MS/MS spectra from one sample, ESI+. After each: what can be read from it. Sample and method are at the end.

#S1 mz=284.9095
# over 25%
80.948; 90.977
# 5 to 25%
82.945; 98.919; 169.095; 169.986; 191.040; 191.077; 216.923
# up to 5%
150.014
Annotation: Reads as inorganic or metal-containing ion. Confidence 0.80. tR 0.3 min.

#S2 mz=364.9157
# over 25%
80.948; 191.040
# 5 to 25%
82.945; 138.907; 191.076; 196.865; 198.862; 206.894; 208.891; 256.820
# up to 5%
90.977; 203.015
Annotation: Reads as inorganic or metal-containing ion. Confidence 0.65. tR 0.3 min.

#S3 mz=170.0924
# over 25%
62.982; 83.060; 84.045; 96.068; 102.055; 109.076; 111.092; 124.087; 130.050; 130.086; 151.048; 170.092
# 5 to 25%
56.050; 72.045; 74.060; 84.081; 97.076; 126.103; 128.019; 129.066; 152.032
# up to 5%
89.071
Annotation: Composition C7H12N3O2+; not identified further. Class: Carboxylic acids and derivatives. Confidence 1.00. tR 0.2 min.
Assigned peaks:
- 170.092 C7H12N3O2+ precursor
- 130.086 C6H12NO2+ (loss of CN2)
- 129.066 C5H9N2O2+ (loss of C2H3N)
- 126.103 C6H12N3+ (loss of CO2)
- 124.087 C6H10N3+ (loss of CH2O2)
- 111.092 C6H11N2+ (loss of CHNO2)
- 109.076 C6H9N2+ (loss of CH3NO2)
- 102.055 C4H8NO2+ (loss of C3H4N2)
- 97.076 C5H9N2+ (loss of C2H3NO2)
- 89.071 C3H9N2O+ (loss of C4H3NO)
- 84.081 C5H10N+ (loss of C2H2N2O2)
- 84.045 C4H6NO+ (loss of C3H6N2O)
- 83.060 C4H7N2+ (loss of C3H5NO2)
- 74.060 C3H8NO+ (loss of C4H4N2O)
- 72.045 C3H6NO+ (loss of C4H6N2O)
- 56.050 C3H6N+

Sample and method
Species: Rattus norvegicus
Instrument: Q Exactive
Preparation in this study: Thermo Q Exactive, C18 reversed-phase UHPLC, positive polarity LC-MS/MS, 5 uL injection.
Method: C18 RP-UHPLC, Q Exactive, positive mode
Material: plasma
Tags: Urine, Plasma, metabolomics
